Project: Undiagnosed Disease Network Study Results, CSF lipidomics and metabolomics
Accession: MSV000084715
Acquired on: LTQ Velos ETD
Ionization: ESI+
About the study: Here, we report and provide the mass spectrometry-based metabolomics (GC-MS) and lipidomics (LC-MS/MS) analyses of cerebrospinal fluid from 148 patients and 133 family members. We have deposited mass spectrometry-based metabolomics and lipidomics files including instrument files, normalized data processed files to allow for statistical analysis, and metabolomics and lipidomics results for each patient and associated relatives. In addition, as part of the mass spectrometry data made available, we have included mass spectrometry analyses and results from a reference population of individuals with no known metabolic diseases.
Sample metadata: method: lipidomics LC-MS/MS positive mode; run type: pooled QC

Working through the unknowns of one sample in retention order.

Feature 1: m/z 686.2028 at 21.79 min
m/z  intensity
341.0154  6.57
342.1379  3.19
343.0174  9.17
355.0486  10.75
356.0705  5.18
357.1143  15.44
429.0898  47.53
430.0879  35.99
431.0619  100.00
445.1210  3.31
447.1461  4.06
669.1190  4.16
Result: Likely siloxane background ion. A better scan would help confirm this.

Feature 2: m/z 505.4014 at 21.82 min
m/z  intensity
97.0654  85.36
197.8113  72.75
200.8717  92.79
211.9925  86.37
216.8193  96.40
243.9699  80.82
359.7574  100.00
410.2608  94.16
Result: Tentative composition C30H53N2O4+. A better scan would help confirm this.

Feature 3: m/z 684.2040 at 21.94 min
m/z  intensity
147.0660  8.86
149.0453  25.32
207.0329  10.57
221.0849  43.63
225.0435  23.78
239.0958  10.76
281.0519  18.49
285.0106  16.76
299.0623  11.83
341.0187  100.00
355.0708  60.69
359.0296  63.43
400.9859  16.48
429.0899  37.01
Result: Small ions: 149.0453 C5H9O5+, 147.0660 C6H11O4+. No confident formula. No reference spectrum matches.

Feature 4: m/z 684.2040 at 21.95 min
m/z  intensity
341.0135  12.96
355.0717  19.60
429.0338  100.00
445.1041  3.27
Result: Likely siloxane background ion. A better scan would help confirm this.

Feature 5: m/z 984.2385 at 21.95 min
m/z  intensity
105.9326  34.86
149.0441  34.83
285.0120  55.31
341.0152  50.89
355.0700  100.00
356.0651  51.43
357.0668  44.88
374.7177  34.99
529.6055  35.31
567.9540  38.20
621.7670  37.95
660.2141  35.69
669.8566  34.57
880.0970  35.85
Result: Likely siloxane background ion. A better scan would help confirm this.

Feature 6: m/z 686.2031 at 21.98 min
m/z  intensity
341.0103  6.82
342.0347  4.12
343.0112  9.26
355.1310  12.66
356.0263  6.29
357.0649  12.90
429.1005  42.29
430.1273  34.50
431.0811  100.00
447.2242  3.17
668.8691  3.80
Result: Likely siloxane background ion. A better scan would help confirm this.

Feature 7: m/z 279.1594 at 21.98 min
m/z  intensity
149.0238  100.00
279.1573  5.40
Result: Ion C16H23O4+, likely [M+H]+ of C16H22O4; structure open.
Chance of each structure for C16H22O4 [M+H]+: 0.30 Diisobutyl phthalate, CC(C)COC(=O)c1ccccc1C(=O)OCC(C)C; 0.08 Dibutyl phthalate, CCCCOC(=O)c1ccccc1C(=O)OCCCC; 0.07 Octyl hydrogen phthalate, CCCCCCCCOC(=O)c1ccccc1C(=O)O; 0.55 none of these
Annotated peaks: 149.0238 = C8H5O3+; 279.1573 = C16H23O4+ (precursor)

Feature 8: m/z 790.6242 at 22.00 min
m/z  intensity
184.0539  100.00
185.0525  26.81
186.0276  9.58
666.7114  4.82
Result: Tentative composition C44H87NO8P+. The selected precursor is its M+2 isotope peak.

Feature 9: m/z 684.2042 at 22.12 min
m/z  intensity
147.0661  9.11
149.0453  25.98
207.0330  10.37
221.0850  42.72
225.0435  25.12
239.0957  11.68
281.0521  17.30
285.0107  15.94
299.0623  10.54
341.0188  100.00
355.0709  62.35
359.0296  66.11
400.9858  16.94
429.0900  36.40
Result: Small ions: 149.0453 C5H9O5+, 147.0661 C6H11O4+. No confident formula. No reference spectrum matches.

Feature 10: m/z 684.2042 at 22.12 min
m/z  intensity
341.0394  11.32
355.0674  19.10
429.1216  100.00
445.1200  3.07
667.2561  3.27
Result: Likely siloxane background ion. A better scan would help confirm this.

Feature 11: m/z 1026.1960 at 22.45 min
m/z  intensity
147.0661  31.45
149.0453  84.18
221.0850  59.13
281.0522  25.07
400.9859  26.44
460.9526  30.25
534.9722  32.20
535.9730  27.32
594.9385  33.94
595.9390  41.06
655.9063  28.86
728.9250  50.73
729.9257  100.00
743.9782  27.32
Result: Small ions: 149.0453 C5H9O5+, 147.0661 C6H11O4+. No confident formula. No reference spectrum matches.

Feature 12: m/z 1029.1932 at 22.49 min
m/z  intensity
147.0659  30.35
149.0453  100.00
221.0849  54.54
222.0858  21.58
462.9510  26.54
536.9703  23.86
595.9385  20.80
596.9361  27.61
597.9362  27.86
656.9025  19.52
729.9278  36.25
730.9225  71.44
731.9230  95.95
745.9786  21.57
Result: Small ions: 149.0453 C5H9O5+, 147.0659 C6H11O4+. No confident formula. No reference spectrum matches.

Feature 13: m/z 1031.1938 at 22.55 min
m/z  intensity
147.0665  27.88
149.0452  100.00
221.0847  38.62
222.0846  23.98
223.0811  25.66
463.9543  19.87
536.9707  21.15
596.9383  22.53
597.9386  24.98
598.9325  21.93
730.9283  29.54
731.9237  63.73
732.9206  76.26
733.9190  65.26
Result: Small ions: 149.0452 C5H9O5+, 147.0665 C7H7N4+. No confident formula. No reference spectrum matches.

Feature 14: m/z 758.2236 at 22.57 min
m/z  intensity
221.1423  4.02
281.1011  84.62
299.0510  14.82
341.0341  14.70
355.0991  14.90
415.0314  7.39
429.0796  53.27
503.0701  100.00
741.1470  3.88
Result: Likely siloxane background ion. A better scan would help confirm this.

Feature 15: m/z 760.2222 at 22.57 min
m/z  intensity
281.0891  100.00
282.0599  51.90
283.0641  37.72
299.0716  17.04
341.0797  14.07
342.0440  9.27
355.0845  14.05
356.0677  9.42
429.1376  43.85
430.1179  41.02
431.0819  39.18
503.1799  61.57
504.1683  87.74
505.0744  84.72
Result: Likely siloxane background ion. A better scan would help confirm this.

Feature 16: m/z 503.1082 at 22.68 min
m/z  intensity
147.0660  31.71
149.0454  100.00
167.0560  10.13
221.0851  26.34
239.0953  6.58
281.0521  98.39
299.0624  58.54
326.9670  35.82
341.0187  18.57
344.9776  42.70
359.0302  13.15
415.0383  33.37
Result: Small ions: 149.0454 C5H9O5+, 147.0660 C6H11O4+. No confident formula. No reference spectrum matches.

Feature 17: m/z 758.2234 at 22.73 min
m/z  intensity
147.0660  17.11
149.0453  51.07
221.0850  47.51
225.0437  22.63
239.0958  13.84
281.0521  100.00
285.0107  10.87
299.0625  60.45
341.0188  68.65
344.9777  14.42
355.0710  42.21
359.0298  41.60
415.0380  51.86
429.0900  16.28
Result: Small ions: 149.0453 C5H9O5+, 147.0660 C6H11O4+. No confident formula. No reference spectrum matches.

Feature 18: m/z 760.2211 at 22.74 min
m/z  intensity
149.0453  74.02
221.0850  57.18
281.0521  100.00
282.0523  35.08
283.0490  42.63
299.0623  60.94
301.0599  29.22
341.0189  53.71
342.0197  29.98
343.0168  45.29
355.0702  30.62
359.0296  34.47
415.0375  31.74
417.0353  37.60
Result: Small ions: 149.0453 C5H9O5+. No confident formula. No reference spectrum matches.

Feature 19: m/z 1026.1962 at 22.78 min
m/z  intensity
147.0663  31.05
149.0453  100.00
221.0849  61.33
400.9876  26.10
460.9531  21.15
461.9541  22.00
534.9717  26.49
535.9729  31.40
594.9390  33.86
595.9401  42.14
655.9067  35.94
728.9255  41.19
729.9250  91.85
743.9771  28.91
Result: Small ions: 149.0453 C5H9O5+. No confident formula. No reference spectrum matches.

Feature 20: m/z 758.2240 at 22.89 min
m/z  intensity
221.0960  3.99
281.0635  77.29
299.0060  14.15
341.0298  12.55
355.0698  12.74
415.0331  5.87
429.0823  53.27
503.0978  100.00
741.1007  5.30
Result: Likely siloxane background ion. A better scan would help confirm this.

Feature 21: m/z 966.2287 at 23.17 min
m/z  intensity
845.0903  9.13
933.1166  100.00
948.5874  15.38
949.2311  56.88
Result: Likely siloxane background ion. A better scan would help confirm this.

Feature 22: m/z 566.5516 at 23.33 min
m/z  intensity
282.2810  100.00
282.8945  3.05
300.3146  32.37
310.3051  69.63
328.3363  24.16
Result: Composition C36H72NO3+; not identified further. A better scan would help confirm this.

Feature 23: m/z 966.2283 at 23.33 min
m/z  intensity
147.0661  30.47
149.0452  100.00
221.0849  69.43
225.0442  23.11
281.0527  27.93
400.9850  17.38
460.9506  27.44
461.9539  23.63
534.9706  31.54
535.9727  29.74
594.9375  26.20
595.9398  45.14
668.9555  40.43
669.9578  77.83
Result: Small ions: 149.0452 C5H9O5+, 147.0661 C6H11O4+. No confident formula. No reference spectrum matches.

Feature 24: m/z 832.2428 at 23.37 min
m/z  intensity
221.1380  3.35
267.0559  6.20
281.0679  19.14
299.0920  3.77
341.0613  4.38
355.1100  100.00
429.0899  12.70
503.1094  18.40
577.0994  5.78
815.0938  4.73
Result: Likely siloxane background ion. A better scan would help confirm this.

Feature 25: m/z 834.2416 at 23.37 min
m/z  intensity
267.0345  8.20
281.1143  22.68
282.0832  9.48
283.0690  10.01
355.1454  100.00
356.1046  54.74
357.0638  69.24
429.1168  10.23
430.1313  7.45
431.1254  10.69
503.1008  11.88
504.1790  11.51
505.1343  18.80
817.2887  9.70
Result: Likely siloxane background ion. A better scan would help confirm this.

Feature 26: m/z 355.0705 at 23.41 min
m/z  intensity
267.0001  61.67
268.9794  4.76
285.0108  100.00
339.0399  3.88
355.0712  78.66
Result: Likely siloxane background ion.

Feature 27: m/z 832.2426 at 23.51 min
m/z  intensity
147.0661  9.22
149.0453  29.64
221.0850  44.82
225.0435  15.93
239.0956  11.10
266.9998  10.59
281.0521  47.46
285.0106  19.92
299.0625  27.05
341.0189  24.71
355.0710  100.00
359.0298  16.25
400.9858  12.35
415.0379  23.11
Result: Small ions: 149.0453 C5H9O5+, 147.0661 C6H11O4+. No confident formula. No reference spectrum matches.

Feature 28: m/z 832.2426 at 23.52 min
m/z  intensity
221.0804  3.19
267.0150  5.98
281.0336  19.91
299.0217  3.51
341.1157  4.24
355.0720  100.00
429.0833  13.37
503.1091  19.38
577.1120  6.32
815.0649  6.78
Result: Likely siloxane background ion. A better scan would help confirm this.

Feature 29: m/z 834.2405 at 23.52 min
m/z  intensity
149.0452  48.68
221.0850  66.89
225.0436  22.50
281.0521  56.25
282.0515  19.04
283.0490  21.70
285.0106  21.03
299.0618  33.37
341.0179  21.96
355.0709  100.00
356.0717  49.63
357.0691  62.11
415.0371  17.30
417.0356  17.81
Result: Small ions: 149.0452 C5H9O5+. No confident formula. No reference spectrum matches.
